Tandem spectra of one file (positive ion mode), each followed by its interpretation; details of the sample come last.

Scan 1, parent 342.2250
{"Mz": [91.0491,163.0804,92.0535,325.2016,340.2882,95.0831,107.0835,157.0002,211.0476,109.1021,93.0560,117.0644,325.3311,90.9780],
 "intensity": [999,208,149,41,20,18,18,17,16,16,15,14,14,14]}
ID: Formula candidates: C17H32N3O2S+ 0.09. Retention 1270 s.

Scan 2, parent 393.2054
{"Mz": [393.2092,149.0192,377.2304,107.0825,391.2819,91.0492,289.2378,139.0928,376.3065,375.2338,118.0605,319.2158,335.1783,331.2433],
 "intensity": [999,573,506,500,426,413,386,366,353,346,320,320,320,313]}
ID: Unassigned. Retention 1241 s.

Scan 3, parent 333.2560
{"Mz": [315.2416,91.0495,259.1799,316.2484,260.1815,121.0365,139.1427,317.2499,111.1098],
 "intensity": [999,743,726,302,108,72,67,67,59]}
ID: Losses from the precursor: H2O to 315.2416. Formula candidates: C20H33N2O2+ 0.70. If right, neutral C20H32N2O2, [M+H]+. Assuming C20H33N2O2+: main product ions: 315.2416 C20H31N2O+, 259.1799 C16H23N2O+, 91.0495 C2H7N2O2+. Retention 1260 s.

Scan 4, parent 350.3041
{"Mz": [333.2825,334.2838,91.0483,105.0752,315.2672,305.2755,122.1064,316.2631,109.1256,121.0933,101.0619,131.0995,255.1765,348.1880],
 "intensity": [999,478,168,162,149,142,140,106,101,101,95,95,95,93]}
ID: Tentative composition C22H40NO2+. Retention 1275 s.

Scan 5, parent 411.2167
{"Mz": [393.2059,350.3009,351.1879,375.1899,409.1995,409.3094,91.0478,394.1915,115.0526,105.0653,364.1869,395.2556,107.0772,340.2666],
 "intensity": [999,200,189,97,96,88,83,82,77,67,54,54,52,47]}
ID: Losses from the precursor: H2O to 393.2059. Formula candidates: C23H28FN4O2+ 0.80. If right, neutral C23H27FN4O2, [M+H]+. Assuming C23H28FN4O2+: fragments: 394.1915 C23H25FN3O2+, 393.2059 C23H26FN4O+, 351.1879 C22H24FN2O+, 115.0526 C9H7+, 105.0653 C3H9N2O2+. Retention 1240 s.

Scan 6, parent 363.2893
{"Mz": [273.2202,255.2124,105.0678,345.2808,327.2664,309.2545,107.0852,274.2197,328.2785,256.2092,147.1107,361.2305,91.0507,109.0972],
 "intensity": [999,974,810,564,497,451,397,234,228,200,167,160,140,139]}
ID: Tentative composition C23H39O3+. Retention 1255 s.
Peak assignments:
- 105.0678 C8H9+
- 107.0852 C8H11+
- 273.2202 C19H29O+ loss of C4H10O2
- 309.2545 C23H33+ loss of 3 H2O
- 327.2664 C23H35O+ loss of 2 H2O
- 345.2808 C23H37O2+ loss of H2O
Chance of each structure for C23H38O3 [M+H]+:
- Norlithocholic acid, CC(CC(=O)O)C1CCC2C3CCC4CC(O)CCC4(C)C3CCC12C: 0.09
- CC1(C2CCC3(C)C4CC(O)C5CC(O)CCC5(C)C4CCC23C)CO1: 0.05
- something else: 0.86

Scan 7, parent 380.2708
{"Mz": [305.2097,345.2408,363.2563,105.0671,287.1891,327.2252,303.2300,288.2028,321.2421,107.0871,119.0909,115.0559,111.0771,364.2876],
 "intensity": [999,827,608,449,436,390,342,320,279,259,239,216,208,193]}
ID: Not annotated. Retention 1273 s.

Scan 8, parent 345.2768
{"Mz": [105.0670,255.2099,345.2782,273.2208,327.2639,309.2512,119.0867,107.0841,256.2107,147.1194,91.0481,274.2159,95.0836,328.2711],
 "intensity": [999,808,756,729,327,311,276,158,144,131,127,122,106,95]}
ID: Tentative composition C23H37O2+. Retention 1255 s.
Peak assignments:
- 95.0836 C7H11+
- 107.0841 C8H11+
- 119.0867 C9H11+
- 255.2099 C19H27+ loss of C4H10O2
- 273.2208 C19H29O+ loss of C4H8O
- 327.2639 C23H35O+ loss of H2O
- 345.2782 C23H37O2+ (precursor)

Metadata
Sample origin: Bacteria (unidentified marine isolate)
Mass spectrometer: micrOTOF-Q II
Medium: A1 liquid medium
Insecticidal activity class: C
Method: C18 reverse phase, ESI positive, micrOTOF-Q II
Extract: ethyl acetate
Material: bacterial culture extract
Dataset: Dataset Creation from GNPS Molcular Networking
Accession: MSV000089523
